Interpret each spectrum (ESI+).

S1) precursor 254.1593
195.1117 = 999 C10H15N2O2+ (loss of CH5N3)
167.1153 = 200
254.1588 = 185 C11H20N5O2+ (precursor)
155.0823 = 133 C7H11N2O2+ (loss of C4H9N3)
196.1163 = 118
125.0679 = 104
194.1268 = 76 C10H16N3O+ (loss of CH4N2O)
98.0566 = 52
121.0401 = 45 C6H5N2O+ (loss of C5H15N3O)
164.0719 = 43 C9H10NO2+ (loss of C2H10N4)
Annotation?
[M+H]+ of C11H19N5O2; a weak lead is Verpacamide A, NC(N)=NCCCC1NC(=O)C2CCCN2C1=O or something close to it. This scan alone may not settle the call. It comes off at 6.9 min.
Structure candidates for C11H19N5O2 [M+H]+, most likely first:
Verpacamide A, NC(N)=NCCCC1NC(=O)C2CCCN2C1=O 0.52
not listed 0.48

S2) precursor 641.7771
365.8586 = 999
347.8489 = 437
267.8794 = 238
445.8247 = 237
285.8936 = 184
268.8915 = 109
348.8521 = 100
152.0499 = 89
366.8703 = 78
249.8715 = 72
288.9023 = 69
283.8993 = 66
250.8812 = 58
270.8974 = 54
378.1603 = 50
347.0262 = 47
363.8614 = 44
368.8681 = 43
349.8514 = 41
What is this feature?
Likely inorganic or metal-containing ion. It comes off at 4.3 min.

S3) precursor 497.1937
138.0536 = 999 C7H8NO2+
126.0547 = 411 C6H8NO2+
276.1057 = 307 C11H18NO7+
168.0645 = 273 C8H10NO3+
186.0768 = 273 C8H12NO4+
144.0660 = 202 C6H10NO3+
277.1113 = 77
204.0891 = 59
139.0570 = 48
145.0725 = 43
What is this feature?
[M+H]+ of C19H32N2O13; probably (NAG)(NAM)-None, CC(=O)NC1C(OC2C(CO)OC(O)C(NC(C)=O)C2OC(C)C(=O)O)OC(CO)C(O)C1O or a near isomer. Likely class: Organooxygen compounds. It comes off at 5.4 min.
Structure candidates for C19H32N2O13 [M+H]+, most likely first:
(NAG)(NAM)-None, CC(=O)NC1C(OC2C(CO)OC(O)C(NC(C)=O)C2OC(C)C(=O)O)OC(CO)C(O)C1O 0.11
beta-MurNAc-(1->4)-GlcpNAc, CC(=O)NC1C(O)OC(CO)C(OC2OC(CO)C(O)C(OC(C)C(=O)O)C2NC(C)=O)C1O 0.11
not listed 0.78

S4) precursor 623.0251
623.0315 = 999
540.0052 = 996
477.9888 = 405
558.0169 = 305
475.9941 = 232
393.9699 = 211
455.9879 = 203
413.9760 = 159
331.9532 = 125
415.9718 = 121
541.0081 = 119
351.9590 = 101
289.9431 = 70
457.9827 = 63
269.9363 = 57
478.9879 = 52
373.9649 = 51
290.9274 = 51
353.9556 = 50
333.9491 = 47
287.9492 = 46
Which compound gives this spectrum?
Likely inorganic or metal-containing ion. It comes off at 5.9 min.

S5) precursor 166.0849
120.0811 = 999 C8H10N+ (loss of CH2O2)
103.0540 = 785 C8H7+ (loss of CH5NO2)
121.0832 = 161
104.0589 = 111
107.0521 = 58
166.0876 = 53 C9H12NO2+ (precursor)
106.9589 = 43
Identity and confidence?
Tentatively Phenylalanine, NC(Cc1ccccc1)C(=O)O (C9H11NO2, [M+H]+). It comes off at 7.2 min.
Structure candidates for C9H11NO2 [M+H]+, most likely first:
Phenylalanine, NC(Cc1ccccc1)C(=O)O 0.61
not listed 0.39

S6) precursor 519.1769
519.1819 = 999 C19H32N2NaO13+ (precursor)
298.0876 = 935 C11H17NNaO7+
244.0756 = 449
208.0562 = 347 C8H11NNaO4+
447.1579 = 242
299.0927 = 230
226.0721 = 161 C10H12NO5+
316.1118 = 121
284.1818 = 94 C13H27NNaO4+
280.1146 = 88 C12H19NNaO5+
138.0553 = 84 C7H8NO2+
430.1383 = 83 C18H24NO11+ (loss of CH8NNaO2)
340.1498 = 81
189.0851 = 78
501.1766 = 76
210.0573 = 75 C13H8NO2+
159.0732 = 66 C4H12N2NaO3+
207.0751 = 65
126.0515 = 64 C4H9NNaO2+
429.1497 = 64
412.1361 = 62
102.0572 = 61
411.1421 = 58
246.0893 = 57
242.0795 = 56
446.1566 = 54
511.4772 = 54
339.1204 = 53
418.1315 = 53
227.0636 = 52
186.0772 = 51 C8H12NO4+
148.0645 = 51
209.0639 = 49 C7H13O7+
262.1072 = 49
245.0768 = 48
361.0569 = 48
Best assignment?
Ion formula probably C19H32N2NaO13+. Another ion of the same compound would help confirm this. It comes off at 6.1 min.

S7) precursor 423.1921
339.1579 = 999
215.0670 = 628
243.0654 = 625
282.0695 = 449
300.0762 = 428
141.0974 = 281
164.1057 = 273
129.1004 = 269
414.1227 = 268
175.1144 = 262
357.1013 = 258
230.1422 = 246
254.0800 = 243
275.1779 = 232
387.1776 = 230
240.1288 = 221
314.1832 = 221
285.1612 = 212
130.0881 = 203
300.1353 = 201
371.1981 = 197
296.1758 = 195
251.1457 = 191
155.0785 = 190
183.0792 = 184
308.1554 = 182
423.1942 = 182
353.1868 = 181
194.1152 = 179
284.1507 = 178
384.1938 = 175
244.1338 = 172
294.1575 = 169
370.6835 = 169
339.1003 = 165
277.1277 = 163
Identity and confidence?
By mass alone: 130.0881 C6H12NO2+. No confident formula. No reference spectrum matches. It comes off at 8.2 min.

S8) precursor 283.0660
185.0910 = 999 C8H13N2O3+ (loss of H3PO4)
114.0529 = 188
111.0925 = 164 C6H11N2+ (loss of C2H5O7P)
186.0954 = 127
98.0587 = 42 C5H8NO+ (loss of C3H8NO6P)
144.0719 = 41
Annotation?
Ion formula probably C8H16N2O7P+. This scan alone may not settle the call. It comes off at 4.8 min.
Structure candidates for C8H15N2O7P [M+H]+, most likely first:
NC(COP(=O)(O)O)C(=O)N1CCCC1C(=O)O 0.39
not listed 0.61

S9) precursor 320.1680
261.1238 = 999 C14H17N2O3+ (loss of CH5N3)
233.1287 = 305 C13H17N2O2+ (loss of C2H5N3O)
262.1278 = 171
320.1670 = 163
107.0492 = 94 C7H7O+
303.1419 = 68 C15H19N4O3+ (loss of NH3)
234.1310 = 67
155.0787 = 64
216.1001 = 59
136.0751 = 57 C8H10NO+ (loss of C7H12N4O2)
188.1079 = 54 C12H14NO+ (loss of C3H8N4O2)
Which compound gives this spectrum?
[M+H]+ of C15H21N5O3; a weak lead is N=C(N)NCCCC1NC(=O)C(Cc2ccc(O)cc2)NC1=O or something close to it. It comes off at 6.3 min.
Structure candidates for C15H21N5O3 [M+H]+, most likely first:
N=C(N)NCCCC1NC(=O)C(Cc2ccc(O)cc2)NC1=O 0.65
not listed 0.35

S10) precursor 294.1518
230.1377 = 999 C11H20NO4+ (loss of CH2O2 + H2O)
258.1342 = 427 C12H20NO5+ (loss of 2 H2O)
276.1414 = 242 C12H22NO6+ (loss of H2O)
275.1425 = 180
136.0762 = 163 C8H10NO+ (loss of C4H14O6)
212.1247 = 126
277.1423 = 124
164.1025 = 103
247.1423 = 97
194.1102 = 77
248.1488 = 75 C11H22NO5+ (loss of CH2O2)
120.0772 = 72
285.9180 = 72
193.0938 = 67
136.0358 = 66
231.1410 = 66
161.0732 = 65
112.0421 = 65
191.0777 = 64
114.0421 = 63
235.0833 = 61 C9H15O7+ (loss of C3H9N)
279.9715 = 60
174.0546 = 60
230.1089 = 59
128.1114 = 58
140.1000 = 56
152.1071 = 56 C9H14NO+ (loss of C3H10O6)
222.0321 = 56
127.0380 = 55 C6H7O3+ (loss of C6H17NO4)
128.0281 = 55
129.1049 = 55
117.0581 = 54
144.1067 = 53
170.1143 = 51
162.0762 = 50 C6H12NO4+ (loss of C6H12O3)
256.0468 = 50
Which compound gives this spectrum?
Ion formula probably C12H24NO7+. This scan alone may not settle the call. It comes off at 6.0 min.

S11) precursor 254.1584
195.1142 = 999 C10H15N2O2+ (loss of CH5N3)
169.1317 = 368
197.1274 = 356 C10H17N2O2+ (loss of CH3N3)
125.0700 = 251 C6H9N2O+ (loss of C5H11N3O)
167.1160 = 215
196.1147 = 209
254.1600 = 153 C11H20N5O2+ (precursor)
190.0487 = 96
194.9435 = 64
134.0554 = 60
108.0413 = 59
124.1130 = 59 C8H14N+ (loss of C3H6N4O2)
154.0755 = 57
152.0653 = 56
166.1350 = 55 C9H16N3+ (loss of C2H4N2O2)
220.1086 = 55
151.0577 = 51
99.9431 = 50
237.0701 = 50
98.0617 = 48 C5H8NO+ (loss of C6H12N4O)
129.1006 = 47
186.1101 = 47
163.0495 = 45
122.0818 = 44
226.1053 = 44
194.1281 = 42 C10H16N3O+ (loss of CH4N2O)
What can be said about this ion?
[M+H]+ of C11H19N5O2; a weak lead is Verpacamide A, NC(N)=NCCCC1NC(=O)C2CCCN2C1=O or something close to it. It comes off at 7.7 min.
Structure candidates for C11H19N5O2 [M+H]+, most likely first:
Verpacamide A, NC(N)=NCCCC1NC(=O)C2CCCN2C1=O 0.60
not listed 0.40

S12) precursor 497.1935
138.0549 = 999 C7H8NO2+
126.0565 = 512 C6H8NO2+
276.1068 = 407 C11H18NO7+
186.0761 = 378 C8H12NO4+
144.0655 = 311 C6H10NO3+
168.0673 = 186 C8H10NO3+
139.0608 = 152
204.0868 = 114 C8H14NO5+
127.0573 = 71
145.0668 = 54
96.0440 = 49 C5H6NO+
169.0697 = 43
Identity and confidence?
[M+H]+ of C19H32N2O13; probably (NAG)(NAM)-None, CC(=O)NC1C(OC2C(CO)OC(O)C(NC(C)=O)C2OC(C)C(=O)O)OC(CO)C(O)C1O or a near isomer. It comes off at 6.7 min.
Structure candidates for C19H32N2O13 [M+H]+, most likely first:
(NAG)(NAM)-None, CC(=O)NC1C(OC2C(CO)OC(O)C(NC(C)=O)C2OC(C)C(=O)O)OC(CO)C(O)C1O 0.11
beta-MurNAc-(1->4)-GlcpNAc, CC(=O)NC1C(O)OC(CO)C(OC2OC(CO)C(O)C(OC(C)C(=O)O)C2NC(C)=O)C1O 0.11
not listed 0.78

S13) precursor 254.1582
195.1125 = 999 C10H15N2O2+ (loss of CH5N3)
167.1160 = 435
125.0706 = 211 C6H9N2O+ (loss of C5H11N3O)
254.1597 = 211 C11H20N5O2+ (precursor)
194.1271 = 130 C10H16N3O+ (loss of CH4N2O)
166.1360 = 82
196.1182 = 75
168.1197 = 74
98.0598 = 70 C5H8NO+ (loss of C6H12N4O)
220.1080 = 66
209.1445 = 50
122.0941 = 40 C3H12N3O2+ (loss of C8H8N2)
What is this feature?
[M+H]+ of C11H19N5O2; a weak lead is Verpacamide A, NC(N)=NCCCC1NC(=O)C2CCCN2C1=O or something close to it. This scan alone may not settle the call. It comes off at 4.8 min.
Structure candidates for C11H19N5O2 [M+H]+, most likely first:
Verpacamide A, NC(N)=NCCCC1NC(=O)C2CCCN2C1=O 0.56
not listed 0.44

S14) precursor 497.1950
138.0547 = 999 C7H8NO2+
126.0546 = 459 C6H8NO2+
276.1078 = 262 C11H18NO7+
186.0731 = 208
168.0643 = 186 C8H10NO3+
144.0650 = 152 C6H10NO3+
139.0570 = 91
96.0448 = 62 C5H6NO+
127.0548 = 56 C10H7+
277.1139 = 55
What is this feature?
[M+H]+ of C19H32N2O13; probably (NAG)(NAM)-None, CC(=O)NC1C(OC2C(CO)OC(O)C(NC(C)=O)C2OC(C)C(=O)O)OC(CO)C(O)C1O or a near isomer. It comes off at 4.9 min.
Structure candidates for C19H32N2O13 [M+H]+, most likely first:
(NAG)(NAM)-None, CC(=O)NC1C(OC2C(CO)OC(O)C(NC(C)=O)C2OC(C)C(=O)O)OC(CO)C(O)C1O 0.11
beta-MurNAc-(1->4)-GlcpNAc, CC(=O)NC1C(O)OC(CO)C(OC2OC(CO)C(O)C(OC(C)C(=O)O)C2NC(C)=O)C1O 0.11
not listed 0.78

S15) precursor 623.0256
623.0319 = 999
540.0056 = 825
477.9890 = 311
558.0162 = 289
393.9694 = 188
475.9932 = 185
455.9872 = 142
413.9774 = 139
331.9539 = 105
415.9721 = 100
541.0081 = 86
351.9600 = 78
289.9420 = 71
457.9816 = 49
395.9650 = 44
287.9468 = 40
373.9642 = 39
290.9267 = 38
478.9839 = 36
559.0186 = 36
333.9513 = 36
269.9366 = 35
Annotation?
Likely inorganic or metal-containing ion. It comes off at 6.9 min.

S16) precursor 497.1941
138.0544 = 999 C7H8NO2+
126.0543 = 459 C6H8NO2+
276.1068 = 412 C11H18NO7+
144.0635 = 303
186.0767 = 295 C8H12NO4+
168.0638 = 236 C8H10NO3+
139.0579 = 109
277.1129 = 95
127.0568 = 58
109.0262 = 52
204.0901 = 47
98.0587 = 41 C5H8NO+
What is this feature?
[M+H]+ of C19H32N2O13; probably (NAG)(NAM)-None, CC(=O)NC1C(OC2C(CO)OC(O)C(NC(C)=O)C2OC(C)C(=O)O)OC(CO)C(O)C1O or a near isomer. It comes off at 5.9 min.
Structure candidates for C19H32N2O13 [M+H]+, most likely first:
(NAG)(NAM)-None, CC(=O)NC1C(OC2C(CO)OC(O)C(NC(C)=O)C2OC(C)C(=O)O)OC(CO)C(O)C1O 0.11
beta-MurNAc-(1->4)-GlcpNAc, CC(=O)NC1C(O)OC(CO)C(OC2OC(CO)C(O)C(OC(C)C(=O)O)C2NC(C)=O)C1O 0.11
not listed 0.78

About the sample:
Organism listed for the study: Colostethus panamansis
Acquired on: maXis
Run details: extract: ethyl acetate; setting: ventral skin; medium: R2A broth
Title: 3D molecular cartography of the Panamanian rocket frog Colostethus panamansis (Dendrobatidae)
Keywords: Colostethus panamansis, 3D molecular cartography, skin-associated bacteria
Repository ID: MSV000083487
